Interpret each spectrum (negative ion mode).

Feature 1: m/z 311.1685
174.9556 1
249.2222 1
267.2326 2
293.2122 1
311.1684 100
Ion formula C17H27O3S-; adduct and structure open. This scan alone may not settle the call. Energy setting: 20.

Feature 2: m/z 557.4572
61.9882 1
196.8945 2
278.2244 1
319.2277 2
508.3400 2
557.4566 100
Ion formula probably C36H61O4-. Energy setting: 20.

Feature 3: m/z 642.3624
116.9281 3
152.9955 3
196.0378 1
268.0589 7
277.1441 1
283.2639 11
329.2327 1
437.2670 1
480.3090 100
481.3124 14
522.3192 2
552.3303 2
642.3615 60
Likely formula C29H58NO12P ([M-H]-, ion C29H57NO12P-). Class: Glycerophospholipids. Energy setting: 20.
Structure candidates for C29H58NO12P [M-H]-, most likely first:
CCCCCCCCCCCCCCCCCC(=O)OCC(O)COP(=O)(O)OCCNCC1(O)OCC(O)C(O)C1O: 31%
CCCCCCCCCCCCCCCCCC(=O)OC(CO)COP(=O)(O)OCCNCC1(O)OCC(O)C(O)C1O: 20%
CCCCCCCCCCCCCCCCCC(=O)OC(COC1OC(CO)C(O)C(O)C1O)COP(=O)(O)OCCN (in silico): 3%
CCCCCCCCCCCCCCCCCC(=O)OCC(O)COP(=O)(O)OCCNC1OC(CO)C(O)C(O)C1O (in silico): 3%
not listed: 43%
Peak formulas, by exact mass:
268.0589 = C8H15NO7P-
283.2639 = C18H35O2-
480.3090 = C23H47NO7P-
642.3615 = C29H57NO12P- (precursor)

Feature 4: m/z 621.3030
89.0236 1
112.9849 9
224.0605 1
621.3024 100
Ion formula C29H50O12P-; adduct and structure open. This scan alone may not settle the call. Energy setting: 10.

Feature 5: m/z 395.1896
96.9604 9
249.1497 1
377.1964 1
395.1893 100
[M-H]- of C21H32O5S; a weak lead is pregnenolone sulfate, CC(=O)C1CCC2C3CC=C4CC(OS(=O)(=O)O)CCC4(C)C3CCC12C or something close to it. Energy setting: 25.
Structure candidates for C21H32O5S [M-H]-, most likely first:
pregnenolone sulfate, CC(=O)C1CCC2C3CC=C4CC(OS(=O)(=O)O)CCC4(C)C3CCC12C: 32%
CC(=O)C1CCC2C3CC=C4CCC(OS(=O)(=O)O)CC4(C)C3CCC12C: 3%
not listed: 65%
Peak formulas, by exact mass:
96.9604 = HO4S-
249.1497 = C15H21O3-
395.1893 = C21H31O5S- (precursor)

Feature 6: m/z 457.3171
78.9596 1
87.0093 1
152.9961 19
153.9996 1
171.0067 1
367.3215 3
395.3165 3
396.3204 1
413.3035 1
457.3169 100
Likely formula C25H46O7 ([M-H]-, ion C25H45O7-). Energy setting: 20.

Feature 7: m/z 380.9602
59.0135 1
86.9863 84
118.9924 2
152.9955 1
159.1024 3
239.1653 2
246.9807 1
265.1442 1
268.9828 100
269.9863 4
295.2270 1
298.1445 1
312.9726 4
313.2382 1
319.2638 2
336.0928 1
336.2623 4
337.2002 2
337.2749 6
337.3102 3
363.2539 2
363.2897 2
Likely inorganic or metal-containing ion. Energy setting: 30.

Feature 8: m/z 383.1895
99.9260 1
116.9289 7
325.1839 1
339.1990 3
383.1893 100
Reads as iron adduct ion (FeC16H38NO3Cl-). Energy setting: 20.

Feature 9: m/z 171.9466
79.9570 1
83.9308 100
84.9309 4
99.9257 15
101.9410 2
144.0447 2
Likely inorganic or metal-containing ion. Energy setting: 50.

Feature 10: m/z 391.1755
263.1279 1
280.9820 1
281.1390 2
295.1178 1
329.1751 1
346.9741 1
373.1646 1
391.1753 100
Ion formula probably C21H27O7-. Energy setting: 10.
Structure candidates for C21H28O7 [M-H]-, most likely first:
Cochlearol P, CC12CCC(O)C(C)(C)C1CCC(CC(=O)c1cc(O)ccc1O)(C(=O)O)O2: 10%
not listed: 90%
Peak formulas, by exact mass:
263.1279 = C15H19O4-
281.1390 = C15H21O5-
295.1178 = C15H19O6- loss of C6H8O
329.1751 = C20H25O4- loss of CH2O3
373.1646 = C21H25O6- loss of H2O
391.1753 = C21H27O7- (precursor)

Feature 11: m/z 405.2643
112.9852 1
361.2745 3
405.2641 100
Likely formula C24H38O5 ([M-H]-, ion C24H37O5-). This scan alone may not settle the call. Energy setting: 10.
Peak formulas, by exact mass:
361.2745 = C23H37O3- loss of CO2
405.2641 = C24H37O5- (precursor)

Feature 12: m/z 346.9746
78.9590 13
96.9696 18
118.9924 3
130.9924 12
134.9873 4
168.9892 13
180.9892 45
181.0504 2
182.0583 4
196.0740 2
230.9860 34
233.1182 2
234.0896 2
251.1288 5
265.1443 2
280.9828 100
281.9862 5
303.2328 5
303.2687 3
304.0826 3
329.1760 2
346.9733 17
Likely inorganic or metal-containing ion. Energy setting: 30.

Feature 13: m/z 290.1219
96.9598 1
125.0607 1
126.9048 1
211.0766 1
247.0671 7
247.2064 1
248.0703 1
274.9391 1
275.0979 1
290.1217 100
Formula candidates: C16H20NO2S- (53% of fragment height). Top candidate: [M-H]- of C16H21NO2S. Under C16H20NO2S-: fragments: 211.0766 C14H11O2-, 125.0607 C7H9O2-. Energy setting: 30.

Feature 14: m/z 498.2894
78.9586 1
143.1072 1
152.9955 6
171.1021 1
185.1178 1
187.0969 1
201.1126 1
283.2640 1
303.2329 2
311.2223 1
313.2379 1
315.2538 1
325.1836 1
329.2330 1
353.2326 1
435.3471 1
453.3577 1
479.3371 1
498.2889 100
Ion formula probably C26H44NO6S-. Energy setting: 25.
Structure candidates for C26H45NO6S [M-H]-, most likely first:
Taurodeoxycholic acid, CC(CCC(=O)NCCS(=O)(=O)O)C1CCC2C3CCC4CC(O)CCC4(C)C3CC(O)C12C: 30%
Taurochenodeoxycholic acid, CC(CCC(=O)NCCS(=O)(=O)O)C1CCC2C3C(O)CC4CC(O)CCC4(C)C3CCC12C: 3%
not listed: 67%
Peak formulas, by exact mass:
143.1072 = C8H15O2-
171.1021 = C9H15O3-
185.1178 = C10H17O3-
187.0969 = C9H15O4-
201.1126 = C10H17O4-
283.2640 = C18H35O2-
303.2329 = C20H31O2-
311.2223 = C18H31O4-
313.2379 = C18H33O4-
315.2538 = C18H35O4-
325.1836 = C18H29O3S-
329.2330 = C18H33O5-
353.2326 = C20H33O5-
498.2889 = C26H44NO6S- (precursor)

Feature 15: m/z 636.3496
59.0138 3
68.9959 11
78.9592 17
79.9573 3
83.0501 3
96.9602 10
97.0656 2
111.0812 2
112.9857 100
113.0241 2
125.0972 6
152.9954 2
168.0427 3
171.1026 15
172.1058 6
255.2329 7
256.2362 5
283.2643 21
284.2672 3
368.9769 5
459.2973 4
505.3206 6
Low-mass fragments fit 171.1026 C9H15O3-, 125.0972 C8H13O-. Energy setting: 50.

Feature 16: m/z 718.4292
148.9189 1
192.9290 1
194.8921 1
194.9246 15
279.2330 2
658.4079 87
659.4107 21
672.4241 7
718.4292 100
Ion formula probably C36H65NO11P-. Energy setting: 10.
Peak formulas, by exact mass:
658.4079 = C34H61NO9P- loss of C2H4O2
672.4241 = C35H63NO9P- loss of CH2O2
718.4292 = C36H65NO11P- (precursor)

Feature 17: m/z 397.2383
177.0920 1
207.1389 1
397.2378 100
Likely formula C25H34O4 ([M-H]-, ion C25H33O4-). Energy setting: 20.
Peak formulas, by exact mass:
177.0920 = C11H13O2-
207.1389 = C13H19O2-
397.2378 = C25H33O4- (precursor)

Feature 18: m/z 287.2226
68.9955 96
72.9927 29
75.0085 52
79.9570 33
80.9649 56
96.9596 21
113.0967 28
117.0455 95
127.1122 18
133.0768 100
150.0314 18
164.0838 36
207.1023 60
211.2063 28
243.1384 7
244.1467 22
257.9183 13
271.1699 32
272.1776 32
Ion formula C16H31O4-; adduct and structure open. This scan alone may not settle the call. Energy setting: 50.

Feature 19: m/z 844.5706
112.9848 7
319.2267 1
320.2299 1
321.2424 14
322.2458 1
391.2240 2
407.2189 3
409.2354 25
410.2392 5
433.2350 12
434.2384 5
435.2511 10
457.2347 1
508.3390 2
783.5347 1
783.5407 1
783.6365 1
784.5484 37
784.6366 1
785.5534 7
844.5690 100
Ion formula probably C45H83NO11P-. Energy setting: 10.
Peak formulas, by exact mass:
321.2424 = C20H33O3-
391.2240 = C19H36O6P-
407.2189 = C19H36O7P-
409.2354 = C19H38O7P-
433.2350 = C21H38O7P-
435.2511 = C21H40O7P-
508.3390 = C25H51NO7P-
784.5484 = C43H79NO9P- loss of C2H4O2
844.5690 = C45H83NO11P- (precursor)

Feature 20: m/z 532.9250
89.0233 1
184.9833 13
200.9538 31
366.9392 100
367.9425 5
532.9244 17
Likely inorganic or metal-containing ion. Energy setting: 10.

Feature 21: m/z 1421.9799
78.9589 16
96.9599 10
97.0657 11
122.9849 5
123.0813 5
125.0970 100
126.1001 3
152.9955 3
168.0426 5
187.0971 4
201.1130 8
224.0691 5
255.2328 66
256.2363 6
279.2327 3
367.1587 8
Low-mass fragments fit 125.0970 C8H13O-, 97.0657 C6H9O-. Energy setting: 50.

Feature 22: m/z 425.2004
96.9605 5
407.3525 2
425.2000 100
Likely formula C22H34O6S ([M-H]-, ion C22H33O6S-). Energy setting: 25.
Structure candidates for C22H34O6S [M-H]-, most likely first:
CC(OS(=O)(=O)O)C1CCC2C3CCC4CC(C(=O)O)=CCC4(C)C3CCC12C: 10%
CC(C(=O)O)C1CCC2C3CC=C4CC(OS(=O)(=O)O)CCC4(C)C3CCC12C (in silico): 3%
not listed: 87%
Peak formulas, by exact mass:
96.9605 = HO4S-
425.2000 = C22H33O6S- (precursor)

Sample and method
Source given for the study: Homo sapiens
Data set: Recurrent unidentified spectra of human plasma (consensus spectra)
